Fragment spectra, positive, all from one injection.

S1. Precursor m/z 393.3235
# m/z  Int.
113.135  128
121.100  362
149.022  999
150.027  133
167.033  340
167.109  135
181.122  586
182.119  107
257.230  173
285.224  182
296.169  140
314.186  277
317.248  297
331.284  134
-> No confident formula. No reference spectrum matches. tR 9.1 min.

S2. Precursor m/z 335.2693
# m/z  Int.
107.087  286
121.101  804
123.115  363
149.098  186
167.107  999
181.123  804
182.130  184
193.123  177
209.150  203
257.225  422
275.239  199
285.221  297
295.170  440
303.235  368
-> Low-mass fragments fit 107.087 C8H11+. Tentative formulas, best first: C20H35N2O2+ (66% of fragment height). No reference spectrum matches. tR 9.2 min.

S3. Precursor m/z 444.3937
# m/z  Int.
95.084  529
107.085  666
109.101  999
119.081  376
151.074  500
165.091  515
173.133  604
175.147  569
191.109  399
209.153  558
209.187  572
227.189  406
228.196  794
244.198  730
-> No confident formula. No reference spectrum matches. tR 9.9 min.

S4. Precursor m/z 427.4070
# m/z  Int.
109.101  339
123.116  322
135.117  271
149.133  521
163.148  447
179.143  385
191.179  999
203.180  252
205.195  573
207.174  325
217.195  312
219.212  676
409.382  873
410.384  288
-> Low-mass fragments fit 149.133 C11H17+. No confident formula. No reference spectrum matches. tR 10.8 min.

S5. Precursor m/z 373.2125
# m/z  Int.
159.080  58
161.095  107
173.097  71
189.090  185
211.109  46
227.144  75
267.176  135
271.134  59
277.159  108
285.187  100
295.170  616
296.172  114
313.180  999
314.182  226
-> Tentative formulas, best first: C21H29N2O4+ (87% of fragment height). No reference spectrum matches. tR 11.0 min.

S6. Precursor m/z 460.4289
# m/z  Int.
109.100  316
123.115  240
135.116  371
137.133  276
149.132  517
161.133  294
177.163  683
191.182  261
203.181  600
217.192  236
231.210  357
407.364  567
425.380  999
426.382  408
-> Low-mass fragments fit 137.133 C10H17+. No confident formula. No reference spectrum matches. tR 11.2 min.

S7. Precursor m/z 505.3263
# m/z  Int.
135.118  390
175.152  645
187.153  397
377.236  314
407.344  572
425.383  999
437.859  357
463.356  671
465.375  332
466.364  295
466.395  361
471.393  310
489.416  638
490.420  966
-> Tentative composition C31H46NaO4+. Another ion of the same compound would help confirm this. tR 11.2 min.

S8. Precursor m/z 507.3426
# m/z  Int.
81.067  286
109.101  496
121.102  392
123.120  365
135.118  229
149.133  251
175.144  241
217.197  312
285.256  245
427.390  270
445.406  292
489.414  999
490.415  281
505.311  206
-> Low-mass fragments fit 149.133 C11H17+, 135.118 C10H15+. No confident formula. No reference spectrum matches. tR 11.7 min.

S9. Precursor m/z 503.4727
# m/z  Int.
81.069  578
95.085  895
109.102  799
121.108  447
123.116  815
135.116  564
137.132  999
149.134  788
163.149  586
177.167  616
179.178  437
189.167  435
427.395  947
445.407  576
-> Low-mass fragments fit 163.149 C12H19+, 149.134 C11H17+, 109.102 C8H13+. No confident formula. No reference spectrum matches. tR 11.7 min.

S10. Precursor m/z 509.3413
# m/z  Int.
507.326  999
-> Tentative formulas, best first: C36H45O2+ (85% of fragment height). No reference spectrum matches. tR 11.8 min.

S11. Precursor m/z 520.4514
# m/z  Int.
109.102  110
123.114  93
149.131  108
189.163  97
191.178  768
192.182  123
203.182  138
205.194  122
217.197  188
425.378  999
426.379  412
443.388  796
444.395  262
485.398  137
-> Low-mass fragments fit 109.102 C8H13+. No confident formula. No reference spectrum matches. tR 12.4 min.

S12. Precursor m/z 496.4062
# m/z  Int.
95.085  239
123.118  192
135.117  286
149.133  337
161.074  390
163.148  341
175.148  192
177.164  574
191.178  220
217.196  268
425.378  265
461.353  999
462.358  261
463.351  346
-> Low-mass fragments fit 135.117 C10H15+, 123.118 C9H15+. No confident formula. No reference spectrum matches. tR 12.7 min.

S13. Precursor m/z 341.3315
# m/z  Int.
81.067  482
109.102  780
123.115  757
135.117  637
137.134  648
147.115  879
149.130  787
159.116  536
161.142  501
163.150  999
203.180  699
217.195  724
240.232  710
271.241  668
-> Low-mass fragments fit 109.102 C8H13+. No confident formula. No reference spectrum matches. tR 13.0 min.

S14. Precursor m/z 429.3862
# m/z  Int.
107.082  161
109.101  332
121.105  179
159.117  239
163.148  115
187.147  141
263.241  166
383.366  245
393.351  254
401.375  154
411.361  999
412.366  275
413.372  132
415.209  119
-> Low-mass fragments fit 163.148 C12H19+. No confident formula. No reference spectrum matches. tR 13.3 min.

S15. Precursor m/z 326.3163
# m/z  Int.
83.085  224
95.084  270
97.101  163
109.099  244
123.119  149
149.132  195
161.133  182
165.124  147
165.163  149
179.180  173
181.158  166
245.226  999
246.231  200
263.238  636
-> Low-mass fragments fit 97.101 C7H13+, 83.085 C6H11+. Tentative formulas, best first: C19H40N3O+ (81% of fragment height). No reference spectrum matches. tR 13.5 min.

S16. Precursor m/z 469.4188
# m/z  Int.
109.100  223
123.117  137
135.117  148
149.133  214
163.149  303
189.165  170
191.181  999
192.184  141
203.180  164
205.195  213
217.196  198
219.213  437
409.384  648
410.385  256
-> Low-mass fragments fit 163.149 C12H19+, 149.133 C11H17+, 123.117 C9H15+. No confident formula. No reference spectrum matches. tR 14.1 min.

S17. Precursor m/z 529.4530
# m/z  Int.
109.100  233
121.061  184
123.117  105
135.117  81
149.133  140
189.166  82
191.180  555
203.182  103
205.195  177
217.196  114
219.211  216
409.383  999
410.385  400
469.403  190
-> Low-mass fragments fit 149.133 C11H17+. No confident formula. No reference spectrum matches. tR 14.2 min.

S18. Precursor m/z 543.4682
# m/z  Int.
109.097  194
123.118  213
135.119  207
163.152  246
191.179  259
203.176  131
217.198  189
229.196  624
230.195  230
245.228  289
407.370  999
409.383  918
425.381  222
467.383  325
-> Low-mass fragments fit 123.118 C9H15+. No confident formula. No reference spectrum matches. tR 14.3 min.

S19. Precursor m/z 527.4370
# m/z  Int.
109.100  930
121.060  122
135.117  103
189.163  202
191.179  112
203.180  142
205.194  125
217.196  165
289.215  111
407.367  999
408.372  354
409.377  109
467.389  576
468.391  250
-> Low-mass fragments fit 135.117 C10H15+. No confident formula. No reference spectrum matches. tR 14.3 min.

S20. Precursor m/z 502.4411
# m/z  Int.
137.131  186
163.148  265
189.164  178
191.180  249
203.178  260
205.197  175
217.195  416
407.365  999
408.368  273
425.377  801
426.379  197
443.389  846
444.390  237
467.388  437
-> No confident formula. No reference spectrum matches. tR 14.3 min.

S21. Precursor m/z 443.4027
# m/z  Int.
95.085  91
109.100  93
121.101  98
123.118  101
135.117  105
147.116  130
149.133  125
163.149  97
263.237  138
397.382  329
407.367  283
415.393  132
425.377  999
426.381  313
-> Low-mass fragments fit 163.149 C12H19+, 149.133 C11H17+, 123.118 C9H15+. No confident formula. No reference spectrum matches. tR 14.4 min.

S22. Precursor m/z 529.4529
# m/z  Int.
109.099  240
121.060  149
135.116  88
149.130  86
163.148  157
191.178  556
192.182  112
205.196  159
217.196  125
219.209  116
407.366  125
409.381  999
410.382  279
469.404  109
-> No confident formula. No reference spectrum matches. tR 14.6 min.

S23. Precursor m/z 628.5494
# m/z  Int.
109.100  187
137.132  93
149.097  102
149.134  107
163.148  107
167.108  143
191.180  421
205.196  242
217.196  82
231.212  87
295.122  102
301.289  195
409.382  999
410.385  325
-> Low-mass fragments fit 163.148 C12H19+, 149.134 C11H17+. No confident formula. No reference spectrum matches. tR 14.8 min.

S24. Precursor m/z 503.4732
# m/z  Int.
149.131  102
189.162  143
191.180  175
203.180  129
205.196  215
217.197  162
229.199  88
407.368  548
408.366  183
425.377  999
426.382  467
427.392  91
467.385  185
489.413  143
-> No confident formula. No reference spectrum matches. tR 14.8 min.

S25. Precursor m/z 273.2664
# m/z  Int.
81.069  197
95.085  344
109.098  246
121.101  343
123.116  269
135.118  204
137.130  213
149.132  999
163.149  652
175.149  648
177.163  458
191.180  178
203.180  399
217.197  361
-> No confident formula. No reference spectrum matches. tR 14.9 min.

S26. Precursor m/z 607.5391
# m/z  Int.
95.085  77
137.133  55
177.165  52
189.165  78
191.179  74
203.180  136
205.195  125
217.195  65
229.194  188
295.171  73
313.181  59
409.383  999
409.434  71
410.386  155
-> Low-mass fragments fit 137.133 C10H17+. Tentative formulas, best first: C37H71N2O4+ (92% of fragment height); C42H71O2+ (88% of fragment height). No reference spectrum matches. tR 15.1 min.

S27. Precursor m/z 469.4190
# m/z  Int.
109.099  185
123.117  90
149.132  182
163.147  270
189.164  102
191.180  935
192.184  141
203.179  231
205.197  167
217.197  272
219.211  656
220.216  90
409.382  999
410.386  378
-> Tentative formulas, best first: C31H53N2O+ (91% of fragment height). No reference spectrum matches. tR 15.4 min.

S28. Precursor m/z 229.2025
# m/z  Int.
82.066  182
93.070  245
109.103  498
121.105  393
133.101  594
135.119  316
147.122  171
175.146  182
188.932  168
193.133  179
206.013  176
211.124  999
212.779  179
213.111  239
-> Low-mass fragments fit 82.066 C5H8N+. No confident formula. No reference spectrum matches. tR 15.7 min.

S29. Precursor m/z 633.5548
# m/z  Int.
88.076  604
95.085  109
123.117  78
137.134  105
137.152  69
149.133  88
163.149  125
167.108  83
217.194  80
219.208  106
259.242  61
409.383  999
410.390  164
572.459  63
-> Low-mass fragments fit 163.149 C12H19+, 137.134 C10H17+, 88.076 C4H10NO+. No confident formula. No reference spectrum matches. tR 15.9 min.

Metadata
Source given for the study: eudicotyledons
Mass spectrometer: Maxis II q-TOF
Study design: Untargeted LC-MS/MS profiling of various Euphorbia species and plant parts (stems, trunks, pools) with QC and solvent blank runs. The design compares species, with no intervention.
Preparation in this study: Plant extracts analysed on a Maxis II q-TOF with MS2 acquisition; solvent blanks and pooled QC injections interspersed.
Project: Various plant parts
MassIVE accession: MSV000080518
